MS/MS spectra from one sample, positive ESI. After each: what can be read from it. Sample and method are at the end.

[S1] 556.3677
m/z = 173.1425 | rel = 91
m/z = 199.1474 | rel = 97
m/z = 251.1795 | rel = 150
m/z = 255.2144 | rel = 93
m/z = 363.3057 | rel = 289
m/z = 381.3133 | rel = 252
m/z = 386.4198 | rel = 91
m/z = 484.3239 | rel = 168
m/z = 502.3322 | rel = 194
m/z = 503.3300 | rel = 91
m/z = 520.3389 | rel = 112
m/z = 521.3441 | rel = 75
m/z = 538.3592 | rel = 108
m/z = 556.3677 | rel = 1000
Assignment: Tentative composition C30H54NO6S+. RT 4.9 min.

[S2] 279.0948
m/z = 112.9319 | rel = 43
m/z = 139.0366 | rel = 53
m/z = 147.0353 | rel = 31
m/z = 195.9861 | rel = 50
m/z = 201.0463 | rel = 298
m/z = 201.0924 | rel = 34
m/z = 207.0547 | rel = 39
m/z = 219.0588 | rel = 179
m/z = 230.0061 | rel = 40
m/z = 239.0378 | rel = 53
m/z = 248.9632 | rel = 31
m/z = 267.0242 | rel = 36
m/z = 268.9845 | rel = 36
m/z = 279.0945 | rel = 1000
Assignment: Tentatively Triphenylphosphine oxide, O=P(c1ccccc1)(c1ccccc1)c1ccccc1 (C18H15OP, [M+H]+). RT 4.9 min.

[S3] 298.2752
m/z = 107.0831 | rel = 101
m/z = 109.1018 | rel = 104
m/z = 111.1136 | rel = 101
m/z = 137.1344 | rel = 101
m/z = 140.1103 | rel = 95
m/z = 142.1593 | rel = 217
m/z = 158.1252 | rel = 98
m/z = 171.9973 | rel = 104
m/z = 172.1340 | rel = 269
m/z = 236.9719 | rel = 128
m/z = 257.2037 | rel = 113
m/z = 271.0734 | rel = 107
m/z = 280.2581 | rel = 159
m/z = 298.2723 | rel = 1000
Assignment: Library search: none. Formula: undetermined. By mass alone: 172.1340 C9H18NO2+, 142.1593 C9H20N+, 109.1018 C8H13+. RT 5.1 min.

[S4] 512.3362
m/z = 104.1055 | rel = 122
m/z = 124.9986 | rel = 168
m/z = 184.0760 | rel = 1000 | annotation = C12H10NO+
m/z = 185.0821 | rel = 80
m/z = 258.1143 | rel = 100
m/z = 260.9070 | rel = 82
m/z = 311.2534 | rel = 86
m/z = 421.0522 | rel = 73
m/z = 423.3109 | rel = 75
m/z = 448.9140 | rel = 71
m/z = 482.0497 | rel = 89
m/z = 484.5019 | rel = 78
m/z = 494.3246 | rel = 117 | annotation = C24H49NO7P+
m/z = 512.3380 | rel = 854 | annotation = C24H51NO8P+ (precursor)
Assignment: Tentative composition C24H51NO8P+. Class: Glycerophospholipids. Confidence 0.79. RT 5.6 min.

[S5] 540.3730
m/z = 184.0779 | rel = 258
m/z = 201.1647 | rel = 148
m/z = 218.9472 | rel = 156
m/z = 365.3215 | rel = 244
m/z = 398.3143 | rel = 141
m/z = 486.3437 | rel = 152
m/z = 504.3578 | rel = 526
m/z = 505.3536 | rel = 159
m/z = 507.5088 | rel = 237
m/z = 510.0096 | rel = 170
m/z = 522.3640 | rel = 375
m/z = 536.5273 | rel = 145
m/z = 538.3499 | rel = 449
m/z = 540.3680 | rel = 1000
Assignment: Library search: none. Formula: undetermined. Mass differences fit H2O to 522.3640, 3 H2O to 486.3437. RT 5.6 min.

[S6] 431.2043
m/z = 111.0420 | rel = 61
m/z = 119.0824 | rel = 51
m/z = 129.0540 | rel = 48 | annotation = C6H9O3+
m/z = 133.0651 | rel = 1000 | annotation = C9H9O+
m/z = 134.0669 | rel = 99
m/z = 152.0755 | rel = 39
m/z = 161.0990 | rel = 64
m/z = 243.0981 | rel = 40
m/z = 297.1360 | rel = 261
m/z = 298.1339 | rel = 79
m/z = 308.0499 | rel = 48
m/z = 395.3000 | rel = 53
m/z = 429.2822 | rel = 138
m/z = 429.6923 | rel = 40
Assignment: Tentative composition C24H31O7+. A better scan would help confirm this. Confidence 0.77. RT 5.7 min.

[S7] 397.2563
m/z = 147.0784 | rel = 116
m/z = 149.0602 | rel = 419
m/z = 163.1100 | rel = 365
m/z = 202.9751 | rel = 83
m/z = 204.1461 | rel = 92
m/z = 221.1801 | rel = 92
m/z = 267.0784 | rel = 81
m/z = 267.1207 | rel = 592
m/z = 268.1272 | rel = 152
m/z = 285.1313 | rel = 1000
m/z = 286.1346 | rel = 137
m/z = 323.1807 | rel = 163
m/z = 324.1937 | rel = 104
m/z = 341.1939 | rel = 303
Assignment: Tentative composition C22H37O6+. A better scan would help confirm this. RT 5.8 min.

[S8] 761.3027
m/z = 224.1069 | rel = 25
m/z = 225.1039 | rel = 22
m/z = 240.1268 | rel = 21
m/z = 241.1343 | rel = 169 | annotation = C15H17N2O+
m/z = 242.1391 | rel = 44
m/z = 281.1280 | rel = 21
m/z = 299.1396 | rel = 160 | annotation = C17H19N2O3+
m/z = 300.1422 | rel = 40
m/z = 457.1624 | rel = 50 | annotation = C23H25N2O8+
m/z = 475.1718 | rel = 1000 | annotation = C23H27N2O9+
m/z = 476.1780 | rel = 237
m/z = 477.1797 | rel = 44
m/z = 761.3036 | rel = 248 | annotation = C39H45N4O12+ (precursor)
Assignment: Tentatively C=CC1=C(C)C(=Cc2[nH]c(Cc3[nH]c(C=C4NC(=O)C(C)=C4C=C)c(C)c3CCC(=O)O)c(CCC(=O)OC3C(O)OC(C(=O)O)C(O)C3O)c2C)NC1=O or a related isomer (C39H44N4O12, [M+H]+). Class: Tetrapyrroles and derivatives. Confidence 0.52. RT 5.8 min.
Possible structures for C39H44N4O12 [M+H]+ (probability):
- Bilirubin glucuronide, C=CC1=C(C)C(=Cc2[nH]c(Cc3[nH]c(C=C4NC(=O)C(C)=C4C=C)c(C)c3CCC(=O)O)c(CCC(=O)OC3OC(C(=O)O)C(O)C(O)C3O)c2C)NC1=O, p=0.22
- mono(glucosyluronic acid)bilirubin, C=CC1=C(C)C(=Cc2[nH]c(Cc3[nH]c(C=C4NC(=O)C(C)=C4C=C)c(C)c3CCC(=O)OC3OC(C(=O)O)C(O)C(O)C3O)c(CCC(=O)O)c2C)NC1=O, p=0.13
- C=CC1=C(C)C(=Cc2[nH]c(Cc3[nH]c(C=C4NC(=O)C(C)=C4C=C)c(C)c3CCC(=O)O)c(CCC(=O)OC3C(O)OC(C(=O)O)C(O)C3O)c2C)NC1=O, p=0.12
- C=CC1=C(C)C(=Cc2[nH]c(Cc3[nH]c(C=C4NC(=O)C(C)=C4C=C)c(C)c3CCC(=O)OC3C(O)C(O)OC(C(=O)O)C3O)c(CCC(=O)O)c2C)NC1=O, p=0.04
- C=CC1=C(C)C(=Cc2[nH]c(Cc3[nH]c(C=C4NC(=O)C(C)=C4C=C)c(C)c3CCC(=O)O)c(CCC(=O)OC3C(O)C(O)OC(C(=O)O)C3O)c2C)NC1=O, p=0.03
- none of these, p=0.46

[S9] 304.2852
m/z = 118.0854 | rel = 9
m/z = 122.0829 | rel = 14
m/z = 150.0945 | rel = 5
m/z = 221.8989 | rel = 5
m/z = 242.2509 | rel = 9
m/z = 256.2131 | rel = 11
m/z = 256.2635 | rel = 189 | annotation = C16H34NO+
m/z = 257.2718 | rel = 23
m/z = 258.2774 | rel = 10
m/z = 259.9668 | rel = 6
m/z = 280.0065 | rel = 5
m/z = 286.2750 | rel = 19 | annotation = C17H36NO2+
m/z = 304.2849 | rel = 1000 | annotation = C17H38NO3+ (precursor)
Assignment: Likely formula C17H37NO3 ([M+H]+, ion C17H38NO3+). A better scan would help confirm this. Confidence 0.74. RT 5.9 min.

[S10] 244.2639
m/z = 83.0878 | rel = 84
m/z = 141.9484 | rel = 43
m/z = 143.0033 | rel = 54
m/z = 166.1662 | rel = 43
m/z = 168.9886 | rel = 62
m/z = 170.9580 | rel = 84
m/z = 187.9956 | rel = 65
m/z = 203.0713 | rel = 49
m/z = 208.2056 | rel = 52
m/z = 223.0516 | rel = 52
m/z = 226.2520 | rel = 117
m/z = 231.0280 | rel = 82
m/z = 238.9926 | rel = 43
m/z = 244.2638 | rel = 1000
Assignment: Tentative composition C15H34NO+. A better scan would help confirm this. RT 5.9 min.

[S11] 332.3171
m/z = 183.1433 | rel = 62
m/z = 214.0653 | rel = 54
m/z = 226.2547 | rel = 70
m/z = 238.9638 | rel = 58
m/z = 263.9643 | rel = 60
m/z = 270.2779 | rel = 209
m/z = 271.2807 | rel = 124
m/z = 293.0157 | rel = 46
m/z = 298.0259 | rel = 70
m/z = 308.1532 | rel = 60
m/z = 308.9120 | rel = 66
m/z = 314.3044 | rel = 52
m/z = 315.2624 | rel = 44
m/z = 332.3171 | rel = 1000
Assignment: Tentative composition C19H42NO3+. A better scan would help confirm this. RT 5.9 min.

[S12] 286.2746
m/z = 86.0581 | rel = 13
m/z = 100.0748 | rel = 28
m/z = 113.1294 | rel = 14
m/z = 131.0021 | rel = 17
m/z = 151.1737 | rel = 13
m/z = 268.2646 | rel = 583 | annotation = C17H34NO+
m/z = 269.2668 | rel = 79
m/z = 270.2740 | rel = 23
m/z = 286.2748 | rel = 1000 | annotation = C17H36NO2+ (precursor)
Assignment: Likely formula C17H35NO2 ([M+H]+, ion C17H36NO2+). A better scan would help confirm this. Confidence 0.76. RT 6.0 min.
Possible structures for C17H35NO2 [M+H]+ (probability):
- 3-dehydro-15-methylhexadecasphinganine, CC(C)CCCCCCCCCCCC(=O)C(N)CO, p=0.09
- 3-hydroxy-N-methylhexadecanamide, CCCCCCCCCCCCCC(O)CC(=O)NC, p=0.03
- none of these, p=0.88

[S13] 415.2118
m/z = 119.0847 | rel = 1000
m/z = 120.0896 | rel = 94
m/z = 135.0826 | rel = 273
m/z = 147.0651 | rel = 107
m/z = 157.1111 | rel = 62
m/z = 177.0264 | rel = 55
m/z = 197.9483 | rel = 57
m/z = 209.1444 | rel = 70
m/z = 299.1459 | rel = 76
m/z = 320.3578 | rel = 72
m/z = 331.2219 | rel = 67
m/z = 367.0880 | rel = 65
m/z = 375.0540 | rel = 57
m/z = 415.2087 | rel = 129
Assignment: Ion formula C24H31O6+; adduct and structure open. RT 6.0 min.

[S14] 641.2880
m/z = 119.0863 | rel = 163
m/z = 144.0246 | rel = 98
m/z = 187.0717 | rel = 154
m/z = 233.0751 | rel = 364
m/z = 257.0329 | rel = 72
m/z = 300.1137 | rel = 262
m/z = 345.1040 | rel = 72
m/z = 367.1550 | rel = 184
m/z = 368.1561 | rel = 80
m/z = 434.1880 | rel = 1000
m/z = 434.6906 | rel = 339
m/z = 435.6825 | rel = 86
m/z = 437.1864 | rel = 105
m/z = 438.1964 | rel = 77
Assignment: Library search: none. Formula: undetermined. By mass alone: 119.0863 C9H11+. RT 6.1 min.

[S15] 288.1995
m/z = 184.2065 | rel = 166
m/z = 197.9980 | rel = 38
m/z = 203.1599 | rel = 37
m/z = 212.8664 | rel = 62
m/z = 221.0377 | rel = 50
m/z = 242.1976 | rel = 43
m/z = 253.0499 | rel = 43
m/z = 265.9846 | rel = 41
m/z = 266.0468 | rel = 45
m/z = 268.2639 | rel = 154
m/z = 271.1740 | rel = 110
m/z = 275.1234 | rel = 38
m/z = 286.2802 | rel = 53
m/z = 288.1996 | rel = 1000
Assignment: Tentative composition C15H30NO2S+. RT 6.2 min.

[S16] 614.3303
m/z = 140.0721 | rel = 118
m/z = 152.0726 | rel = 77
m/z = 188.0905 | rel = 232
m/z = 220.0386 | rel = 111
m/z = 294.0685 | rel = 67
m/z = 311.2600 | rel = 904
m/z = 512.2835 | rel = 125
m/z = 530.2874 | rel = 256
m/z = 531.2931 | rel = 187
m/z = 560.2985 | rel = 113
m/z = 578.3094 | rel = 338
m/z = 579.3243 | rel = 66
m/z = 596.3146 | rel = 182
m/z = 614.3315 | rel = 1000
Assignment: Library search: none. Formula: undetermined. Mass differences fit 2 H2O to 578.3094, 3 H2O to 560.2985. RT 6.4 min.

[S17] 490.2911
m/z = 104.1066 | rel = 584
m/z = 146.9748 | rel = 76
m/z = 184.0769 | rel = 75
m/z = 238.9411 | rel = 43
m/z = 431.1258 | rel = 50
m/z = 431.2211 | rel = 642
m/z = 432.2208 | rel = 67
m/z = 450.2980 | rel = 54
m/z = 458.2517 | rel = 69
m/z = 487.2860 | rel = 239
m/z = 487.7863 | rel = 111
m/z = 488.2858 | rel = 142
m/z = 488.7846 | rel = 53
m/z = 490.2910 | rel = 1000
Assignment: Ion formula C22H46NNaO7P+; adduct and structure open. A better scan would help confirm this. RT 6.4 min.

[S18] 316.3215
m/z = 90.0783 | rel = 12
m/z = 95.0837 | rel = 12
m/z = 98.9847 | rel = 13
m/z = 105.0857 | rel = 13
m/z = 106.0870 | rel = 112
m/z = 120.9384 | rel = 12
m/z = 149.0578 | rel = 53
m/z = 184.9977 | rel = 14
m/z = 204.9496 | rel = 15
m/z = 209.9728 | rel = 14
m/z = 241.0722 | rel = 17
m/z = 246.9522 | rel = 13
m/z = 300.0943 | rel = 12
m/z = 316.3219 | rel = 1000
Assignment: Tentative composition C19H42NO2+. RT 6.4 min.

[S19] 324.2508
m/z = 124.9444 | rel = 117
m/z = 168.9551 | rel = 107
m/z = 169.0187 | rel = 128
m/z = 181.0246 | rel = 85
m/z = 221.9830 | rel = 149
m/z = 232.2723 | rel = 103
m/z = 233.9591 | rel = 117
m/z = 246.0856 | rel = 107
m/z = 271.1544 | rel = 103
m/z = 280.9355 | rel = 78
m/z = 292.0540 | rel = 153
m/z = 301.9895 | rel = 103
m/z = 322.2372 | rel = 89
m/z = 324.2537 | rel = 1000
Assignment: Tentative composition C17H35NNaO3+. Another ion of the same compound would help confirm this. Much of the strong signal is not assigned to this ion. RT 6.5 min.

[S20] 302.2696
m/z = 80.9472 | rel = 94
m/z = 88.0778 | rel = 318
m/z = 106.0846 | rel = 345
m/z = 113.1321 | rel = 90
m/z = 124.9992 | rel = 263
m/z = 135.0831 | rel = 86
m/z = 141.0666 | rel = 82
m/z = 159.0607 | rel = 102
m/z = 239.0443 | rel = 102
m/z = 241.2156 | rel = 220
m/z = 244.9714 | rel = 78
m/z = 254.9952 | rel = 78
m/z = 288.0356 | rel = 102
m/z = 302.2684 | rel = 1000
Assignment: Tentative composition C17H36NO3+. RT 6.5 min.

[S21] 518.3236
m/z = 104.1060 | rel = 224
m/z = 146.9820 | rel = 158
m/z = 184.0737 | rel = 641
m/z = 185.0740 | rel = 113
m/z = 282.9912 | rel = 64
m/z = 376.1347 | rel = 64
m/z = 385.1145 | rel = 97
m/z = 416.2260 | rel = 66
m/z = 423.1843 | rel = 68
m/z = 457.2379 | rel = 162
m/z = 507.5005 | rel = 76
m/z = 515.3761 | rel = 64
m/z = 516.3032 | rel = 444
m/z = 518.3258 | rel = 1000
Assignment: A weak lead: LPC 18:3, C26H48NO7P, [M+H]+. RT 6.5 min.

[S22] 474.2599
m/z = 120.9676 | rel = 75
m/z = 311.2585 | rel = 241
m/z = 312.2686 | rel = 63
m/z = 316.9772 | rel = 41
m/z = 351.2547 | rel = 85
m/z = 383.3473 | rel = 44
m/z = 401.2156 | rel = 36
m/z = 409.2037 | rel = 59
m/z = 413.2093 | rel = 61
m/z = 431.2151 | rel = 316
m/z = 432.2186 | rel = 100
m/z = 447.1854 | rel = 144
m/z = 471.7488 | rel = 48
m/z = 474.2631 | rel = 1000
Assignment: Ion formula C21H42NNaO7P+; adduct and structure open. RT 6.6 min.

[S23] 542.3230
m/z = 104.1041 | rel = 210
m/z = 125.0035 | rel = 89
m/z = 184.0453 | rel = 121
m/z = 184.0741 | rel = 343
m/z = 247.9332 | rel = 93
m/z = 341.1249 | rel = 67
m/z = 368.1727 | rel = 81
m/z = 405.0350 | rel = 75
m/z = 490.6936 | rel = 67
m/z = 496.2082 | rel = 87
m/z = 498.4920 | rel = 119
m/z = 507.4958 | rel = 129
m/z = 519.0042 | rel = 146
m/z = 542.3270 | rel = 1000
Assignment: Tentative composition C28H49NO7P+. RT 6.6 min.

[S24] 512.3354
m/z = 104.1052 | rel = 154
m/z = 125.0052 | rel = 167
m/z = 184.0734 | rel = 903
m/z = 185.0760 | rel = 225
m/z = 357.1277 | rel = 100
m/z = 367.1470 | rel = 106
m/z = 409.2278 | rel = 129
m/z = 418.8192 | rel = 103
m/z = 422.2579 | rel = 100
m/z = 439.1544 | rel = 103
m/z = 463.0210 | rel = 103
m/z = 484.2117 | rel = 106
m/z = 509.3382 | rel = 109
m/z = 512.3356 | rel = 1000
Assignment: Tentative composition C24H51NO8P+. RT 6.6 min.

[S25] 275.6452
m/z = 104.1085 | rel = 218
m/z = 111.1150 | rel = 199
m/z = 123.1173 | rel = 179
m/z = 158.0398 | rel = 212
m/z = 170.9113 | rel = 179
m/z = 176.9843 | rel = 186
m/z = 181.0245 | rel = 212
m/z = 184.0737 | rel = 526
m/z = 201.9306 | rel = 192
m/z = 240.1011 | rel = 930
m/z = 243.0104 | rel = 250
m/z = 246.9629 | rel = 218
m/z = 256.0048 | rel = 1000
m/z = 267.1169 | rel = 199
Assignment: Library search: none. Formula: undetermined. RT 6.7 min.

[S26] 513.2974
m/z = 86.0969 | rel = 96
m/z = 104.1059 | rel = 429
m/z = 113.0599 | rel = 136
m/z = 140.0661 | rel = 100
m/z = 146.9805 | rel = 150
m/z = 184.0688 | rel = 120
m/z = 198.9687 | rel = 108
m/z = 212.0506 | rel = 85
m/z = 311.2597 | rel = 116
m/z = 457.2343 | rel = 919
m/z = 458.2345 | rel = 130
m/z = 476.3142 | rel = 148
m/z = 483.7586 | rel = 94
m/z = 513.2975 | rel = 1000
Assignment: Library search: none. Formula: undetermined. Mass differences fit C4H8 to 457.2343. By mass alone: 86.0969 C5H12N+. RT 6.7 min.

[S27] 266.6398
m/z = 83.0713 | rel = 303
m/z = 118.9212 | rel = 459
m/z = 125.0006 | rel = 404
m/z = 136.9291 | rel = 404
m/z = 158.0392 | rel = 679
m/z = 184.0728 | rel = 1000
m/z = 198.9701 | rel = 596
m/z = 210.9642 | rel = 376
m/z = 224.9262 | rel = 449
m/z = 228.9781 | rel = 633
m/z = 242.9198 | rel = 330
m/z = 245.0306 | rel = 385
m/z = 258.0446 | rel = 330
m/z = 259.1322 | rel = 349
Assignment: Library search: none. Formula: undetermined. RT 6.7 min.

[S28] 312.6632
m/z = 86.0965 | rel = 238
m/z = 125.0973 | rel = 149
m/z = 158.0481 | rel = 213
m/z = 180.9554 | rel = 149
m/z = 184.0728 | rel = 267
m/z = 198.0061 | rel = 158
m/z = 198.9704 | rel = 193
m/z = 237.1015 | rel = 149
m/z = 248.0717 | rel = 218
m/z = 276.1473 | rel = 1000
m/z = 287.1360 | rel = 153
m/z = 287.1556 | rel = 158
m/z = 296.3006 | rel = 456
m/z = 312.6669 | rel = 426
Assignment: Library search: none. Formula: undetermined. By mass alone: 86.0965 C5H12N+. RT 6.7 min.

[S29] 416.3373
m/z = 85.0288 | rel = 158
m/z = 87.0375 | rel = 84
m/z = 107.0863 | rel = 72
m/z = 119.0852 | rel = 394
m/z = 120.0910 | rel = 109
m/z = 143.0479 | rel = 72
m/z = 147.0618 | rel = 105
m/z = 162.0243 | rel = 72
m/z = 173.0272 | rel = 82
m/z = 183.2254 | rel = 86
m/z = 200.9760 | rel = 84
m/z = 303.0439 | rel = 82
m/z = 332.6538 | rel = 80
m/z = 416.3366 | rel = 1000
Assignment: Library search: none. Candidate ion formulas, none certain: C23H46NO5+, score 0.10. By mass alone: 119.0852 C9H11+, 107.0863 C8H11+, 85.0288 C4H5O2+. RT 6.7 min.

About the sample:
Sample origin: Mus musculus
Mass spectrometer: Bruker impact HD (Q-TOF)
Preparation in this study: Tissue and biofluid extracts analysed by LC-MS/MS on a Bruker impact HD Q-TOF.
Time: embryonic day 17.5
Material: fetal intestine
Treatment: poly(I:C) (maternal immune stimulation)
Dataset: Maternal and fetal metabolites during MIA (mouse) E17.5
